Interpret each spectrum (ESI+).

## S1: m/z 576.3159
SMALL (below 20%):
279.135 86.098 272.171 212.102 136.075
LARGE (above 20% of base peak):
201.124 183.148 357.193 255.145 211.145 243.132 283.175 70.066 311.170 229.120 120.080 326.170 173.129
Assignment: By mass alone: 173.129 C8H17N2O2+. Formula: undetermined. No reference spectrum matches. Retention 3.6 min.

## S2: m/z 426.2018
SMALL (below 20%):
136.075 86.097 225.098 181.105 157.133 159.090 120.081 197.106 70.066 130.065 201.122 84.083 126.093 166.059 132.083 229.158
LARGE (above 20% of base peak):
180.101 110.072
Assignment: By mass alone: 130.065 C9H8N+. Formula: undetermined. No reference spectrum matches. Retention 3.7 min.

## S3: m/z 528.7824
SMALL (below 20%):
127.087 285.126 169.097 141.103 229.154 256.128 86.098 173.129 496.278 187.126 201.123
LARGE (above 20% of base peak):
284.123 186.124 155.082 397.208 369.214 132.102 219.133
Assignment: By mass alone: 173.129 C8H17N2O2+, 155.082 C7H11N2O2+, 141.103 C7H13N2O+. Formula: undetermined. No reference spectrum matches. Retention 3.7 min.

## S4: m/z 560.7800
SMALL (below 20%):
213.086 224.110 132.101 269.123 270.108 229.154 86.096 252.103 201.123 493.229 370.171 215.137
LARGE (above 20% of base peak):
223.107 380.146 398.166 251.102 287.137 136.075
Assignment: By mass alone: 86.096 C5H12N+. Formula: undetermined. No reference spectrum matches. Retention 3.7 min.

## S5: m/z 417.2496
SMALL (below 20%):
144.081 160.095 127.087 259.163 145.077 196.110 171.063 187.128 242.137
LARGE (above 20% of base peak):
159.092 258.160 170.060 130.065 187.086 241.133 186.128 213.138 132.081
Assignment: Tentatively CC(C)CC(NC(=O)C(NC(=O)C(N)Cc1c[nH]c2ccccc12)C(C)C)C(=O)O or a related isomer (C22H32N4O4, [M+H]+). Confidence 0.52. Retention 3.7 min.
Structure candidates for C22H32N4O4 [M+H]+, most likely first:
CC(C)CC(NC(=O)C(NC(=O)C(N)Cc1c[nH]c2ccccc12)C(C)C)C(=O)O 24%
CCC(C)C(NC(=O)C(NC(=O)C(N)Cc1c[nH]c2ccccc12)C(C)C)C(=O)O 7%
none of these 69%
Fragment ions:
258.160: C15H20N3O+
241.133: C15H17N2O+
213.138: C14H17N2+
187.086: C11H11N2O+
186.128: C13H16N+
170.060: C11H8NO+
159.092: C10H11N2+
144.081: C10H10N+
132.081: C9H10N+
130.065: C9H8N+
127.087: C6H11N2O+

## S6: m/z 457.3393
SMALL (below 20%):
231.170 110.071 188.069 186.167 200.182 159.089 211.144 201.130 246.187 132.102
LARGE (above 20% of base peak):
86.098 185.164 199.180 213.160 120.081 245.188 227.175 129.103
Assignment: Composition C23H45N4O5+; not identified further. Confidence 1.00. Retention 3.8 min.
Fragment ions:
245.188: C15H23N3+•
231.170: C11H23N2O3+
227.175: C12H23N2O2+
213.160: C11H21N2O2+
211.144: C11H19N2O2+
199.180: C11H23N2O+
188.069: C9H8N4O+•
185.164: C10H21N2O+
132.102: C6H14NO2+
129.103: C6H13N2O+
110.071: C5H8N3+

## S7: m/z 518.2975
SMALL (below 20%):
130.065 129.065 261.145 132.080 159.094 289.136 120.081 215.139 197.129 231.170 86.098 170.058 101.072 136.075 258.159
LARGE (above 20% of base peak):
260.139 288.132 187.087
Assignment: Likely formula C26H39N5O6 ([M+H]+, ion C26H40N5O6+). Confidence 0.88. Retention 3.8 min.
Structure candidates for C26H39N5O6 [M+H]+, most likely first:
CC(C)CC(NC(=O)C(NC(=O)C(Cc1c[nH]c2ccccc12)NC(=O)C(N)C(C)O)C(C)C)C(=O)O (in silico) 5%
CCC(C)C(NC(=O)C(NC(=O)C(Cc1c[nH]c2ccccc12)NC(=O)C(N)C(C)O)C(C)C)C(=O)O (in silico) 5%
none of these 90%
Fragment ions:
288.132: C12H20N2O6+•
260.139: C14H18N3O2+
258.159: C15H20N3O+
231.170: C11H23N2O3+
215.139: C10H19N2O3+
197.129: C10H17N2O2+
187.087: C11H11N2O+
136.075: C8H10NO+
132.080: C9H10N+
130.065: C9H8N+
129.065: C5H9N2O2+

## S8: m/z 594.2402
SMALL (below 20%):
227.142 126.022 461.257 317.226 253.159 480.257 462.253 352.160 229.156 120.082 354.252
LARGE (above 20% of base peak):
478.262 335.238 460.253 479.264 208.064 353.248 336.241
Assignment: Likely formula C26H43NO10S2 ([M+H]+, ion C26H44NO10S2+). Confidence 0.86. Retention 3.8 min.
Structure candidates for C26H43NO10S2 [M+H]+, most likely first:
CC(CCC(=O)NCCS(=O)(=O)O)C1CCC2C3C(=O)CC4CC(OS(=O)(=O)O)CCC4(C)C3CC(O)C12C (in silico) 4%
CC(CCC(=O)NCCS(=O)(=O)O)C1CCC2C3C(OS(=O)(=O)O)CC4CC(=O)CCC4(C)C3CC(O)C12C (in silico) 3%
CC(CCC(=O)NCCS(=O)(=O)O)C1CCC2C3C(O)CC4CC(=O)CCC4(C)C3CC(OS(=O)(=O)O)C12C (in silico) 3%
none of these 90%
Fragment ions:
462.253: C22H40NO7S+
460.253: C22H38NO9+
353.248: C24H33O2+
335.238: C24H31O+
317.226: C24H29+
253.159: C18H21O+
227.142: C16H19O+
208.064: C7H14NO4S+
126.022: C2H8NO3S+

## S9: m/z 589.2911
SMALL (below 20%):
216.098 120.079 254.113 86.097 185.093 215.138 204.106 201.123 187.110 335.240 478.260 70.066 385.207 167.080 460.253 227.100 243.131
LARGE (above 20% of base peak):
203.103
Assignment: Tentative composition C23H41N8O10+. This spectrum alone may not be enough to confirm it. Confidence 0.54. Retention 3.8 min.
Fragment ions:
478.260: C18H36N7O8+
335.240: C13H31N6O4+
254.113: C11H16N3O4+
216.098: C8H14N3O4+
203.103: C8H15N2O4+
201.123: C9H17N2O3+
185.093: C8H13N2O3+
86.097: C5H12N+

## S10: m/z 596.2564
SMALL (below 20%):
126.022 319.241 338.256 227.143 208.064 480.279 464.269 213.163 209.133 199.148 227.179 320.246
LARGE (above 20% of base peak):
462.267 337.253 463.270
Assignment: Tentatively 3-Sulfocholyltaurine, CC(CCC(=O)NCCS(=O)(=O)O)C1CCC2C3C(O)CC4CC(OS(=O)(=O)O)CCC4(C)C3CC(O)C12C or a related isomer (C26H45NO10S2, [M+H]+). Confidence 0.53. Retention 3.9 min.
Structure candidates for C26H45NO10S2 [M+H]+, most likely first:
3-Sulfocholyltaurine, CC(CCC(=O)NCCS(=O)(=O)O)C1CCC2C3C(O)CC4CC(OS(=O)(=O)O)CCC4(C)C3CC(O)C12C 40%
CC(CCC(=O)NCCS(=O)(=O)O)C1CCC2C3C(OS(=O)(=O)O)CC4CC(O)CCC4(C)C3CC(O)C12C 13%
CC(CCC(=O)NCCS(=O)(=O)O)C1CCC2C3C(OS(=O)(=O)O)C(O)C4CC(O)CCC4(C)C3CCC12C 6%
none of these 41%
Fragment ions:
462.267: C22H40NO9+
337.253: C24H33O+
319.241: C24H31+
227.179: C17H23+
227.143: C16H19O+
213.163: C16H21+
209.133: C16H17+
208.064: C7H14NO4S+
199.148: C15H19+
126.022: C2H8NO3S+

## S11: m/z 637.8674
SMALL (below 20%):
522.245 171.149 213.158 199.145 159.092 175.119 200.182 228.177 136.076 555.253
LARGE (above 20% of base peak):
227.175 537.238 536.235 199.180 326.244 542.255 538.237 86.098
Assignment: By mass alone: 171.149 C9H19N2O+, 159.092 C10H11N2+. Formula: undetermined. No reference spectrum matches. Retention 3.9 min.

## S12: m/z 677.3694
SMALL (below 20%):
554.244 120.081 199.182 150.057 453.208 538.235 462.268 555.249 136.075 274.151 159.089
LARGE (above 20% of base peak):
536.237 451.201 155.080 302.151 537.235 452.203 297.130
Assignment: Likely formula C33H52N6O7S ([M+H]+, ion C33H53N6O7S+). Confidence 0.88. Retention 3.9 min.
Fragment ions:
554.244: C30H38N2O6S+•
538.235: C24H36N5O7S+
537.235: C25H37N4O7S+
536.237: C30H36N2O5S+•
462.268: C26H40NO4S+
451.201: C21H31N4O5S+
274.151: C10H20N5O4+
155.080: C5H9N5O+•
136.075: C8H10NO+

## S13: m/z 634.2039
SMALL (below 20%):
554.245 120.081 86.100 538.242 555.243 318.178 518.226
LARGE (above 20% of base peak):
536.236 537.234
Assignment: Mass differences fit SO3 to 554.245. Formula: undetermined. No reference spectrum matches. Retention 4.0 min.

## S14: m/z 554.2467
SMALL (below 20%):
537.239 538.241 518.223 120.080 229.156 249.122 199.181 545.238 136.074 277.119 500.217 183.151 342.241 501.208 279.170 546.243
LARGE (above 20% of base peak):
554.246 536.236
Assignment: Mass differences fit H2O to 536.236. Formula: undetermined. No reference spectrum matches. Retention 4.0 min.

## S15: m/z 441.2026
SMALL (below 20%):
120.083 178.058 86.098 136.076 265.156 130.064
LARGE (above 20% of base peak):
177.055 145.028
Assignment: [M+H]+ of C24H28N2O6, probably Diferuloyl putrescine, COc1cc(C=CC(=O)NCCCCNC(=O)C=Cc2ccc(O)c(OC)c2)ccc1O. Confidence 0.82. Retention 4.1 min.
Structure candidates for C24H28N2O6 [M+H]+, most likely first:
Diferuloyl putrescine, COc1cc(C=CC(=O)NCCCCNC(=O)C=Cc2ccc(O)c(OC)c2)ccc1O 82%
none of these 18%
Fragment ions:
265.156: C14H21N2O3+ from *NCCCCNC(=O)C=Cc1ccc(O)c(OC)c1
177.055: C10H9O3+ feruloyl acylium
145.028: C9H5O2+
136.076: C8H10NO+

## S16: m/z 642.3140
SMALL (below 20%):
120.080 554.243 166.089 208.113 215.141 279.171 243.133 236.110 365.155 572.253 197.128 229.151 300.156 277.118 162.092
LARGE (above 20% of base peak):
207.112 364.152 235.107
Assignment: Likely formula C32H43N5O9 ([M+H]+, ion C32H44N5O9+). Confidence 0.87. Retention 4.1 min.
Fragment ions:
572.253: C31H34N5O6+ loss of CH10O3
554.243: C31H32N5O5+ loss of CH12O4
300.156: C13H22N3O5+
279.171: C15H23N2O3+
277.118: C14H17N2O4+
235.107: C12H15N2O3+
215.141: C13H17N3+•
207.112: C11H15N2O2+
162.092: C10H12NO+

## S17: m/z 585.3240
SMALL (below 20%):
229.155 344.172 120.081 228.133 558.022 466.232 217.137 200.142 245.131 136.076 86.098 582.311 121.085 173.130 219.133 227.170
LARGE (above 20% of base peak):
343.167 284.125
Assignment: By mass alone: 136.076 C8H10NO+. Formula: undetermined. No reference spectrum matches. Retention 4.1 min.

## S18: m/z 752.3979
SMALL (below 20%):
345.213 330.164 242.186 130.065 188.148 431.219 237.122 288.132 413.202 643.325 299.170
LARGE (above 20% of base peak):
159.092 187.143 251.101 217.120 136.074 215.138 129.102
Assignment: By mass alone: 159.092 C10H11N2+, 130.065 C9H8N+. Formula: undetermined. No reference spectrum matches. Retention 4.1 min.

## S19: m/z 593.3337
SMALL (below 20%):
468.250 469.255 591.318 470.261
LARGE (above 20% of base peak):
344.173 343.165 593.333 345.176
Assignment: Likely formula C33H44N4O6 ([M+H]+, ion C33H45N4O6+). Likely class: Tetrapyrroles and derivatives. Confidence 0.73. Retention 4.1 min.
Structure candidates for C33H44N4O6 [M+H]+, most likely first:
CCC1=C(C)C(Cc2[nH]c(C=C3N=C(CC4NC(=O)C(C)C4CC)C(C)=C3CCC(=O)O)c(CCC(=O)O)c2C)NC1=O (in silico) 16%
none of these 84%
Fragment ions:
593.333: precursor
469.255: C26H35N3O5+•
468.250: C26H34N3O5+
344.173: C19H24N2O4+•
343.165: C19H23N2O4+

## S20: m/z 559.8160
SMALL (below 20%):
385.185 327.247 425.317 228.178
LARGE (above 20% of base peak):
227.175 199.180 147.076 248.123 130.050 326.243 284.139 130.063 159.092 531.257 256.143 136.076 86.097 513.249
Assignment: By mass alone: 159.092 C10H11N2+, 147.076 C5H11N2O3+, 136.076 C8H10NO+, 130.050 C5H8NO3+, 86.097 C5H12N+. Formula: undetermined. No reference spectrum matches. Retention 4.1 min.

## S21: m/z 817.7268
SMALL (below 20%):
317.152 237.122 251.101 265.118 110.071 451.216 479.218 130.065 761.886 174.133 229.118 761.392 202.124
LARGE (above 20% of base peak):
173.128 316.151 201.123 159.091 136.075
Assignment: By mass alone: 130.065 C9H8N+, 110.071 C5H8N3+. Formula: undetermined. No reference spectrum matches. Retention 4.2 min.

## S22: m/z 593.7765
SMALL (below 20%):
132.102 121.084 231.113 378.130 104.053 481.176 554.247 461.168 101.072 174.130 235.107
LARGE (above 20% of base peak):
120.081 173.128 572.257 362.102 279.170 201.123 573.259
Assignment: By mass alone: 101.072 C4H9N2O+. Formula: undetermined. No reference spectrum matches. Retention 4.4 min.

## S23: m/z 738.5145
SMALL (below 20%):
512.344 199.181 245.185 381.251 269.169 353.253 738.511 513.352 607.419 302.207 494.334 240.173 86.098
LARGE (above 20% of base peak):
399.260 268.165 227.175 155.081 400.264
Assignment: Likely formula C37H67N7O8 ([M+H]+, ion C37H68N7O8+). Confidence 0.86. Retention 4.5 min.
Fragment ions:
738.511: precursor
513.352: C27H49N2O7+
512.344: C25H46N5O6+
494.334: C25H44N5O5+
399.260: C19H35N4O5+
381.251: C19H33N4O4+
245.185: C12H25N2O3+
227.175: C12H23N2O2+
199.181: C11H23N2O+
155.081: C7H11N2O2+

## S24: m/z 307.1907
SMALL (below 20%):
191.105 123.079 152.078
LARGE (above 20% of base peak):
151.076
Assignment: Tentative composition C18H27O4+. A better scan would help confirm this. Confidence 0.86. Retention 4.6 min.
Fragment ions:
151.076: C9H11O2+

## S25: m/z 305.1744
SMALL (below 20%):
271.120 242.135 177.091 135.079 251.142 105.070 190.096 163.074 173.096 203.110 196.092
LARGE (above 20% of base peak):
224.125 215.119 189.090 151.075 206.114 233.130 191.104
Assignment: Composition C18H25O4+; not identified further. A better scan would help confirm this. Much of the strong signal is not assigned to this ion. Retention 4.8 min.

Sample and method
Organism: Mus musculus
Mass spectrometer: impact
Preparation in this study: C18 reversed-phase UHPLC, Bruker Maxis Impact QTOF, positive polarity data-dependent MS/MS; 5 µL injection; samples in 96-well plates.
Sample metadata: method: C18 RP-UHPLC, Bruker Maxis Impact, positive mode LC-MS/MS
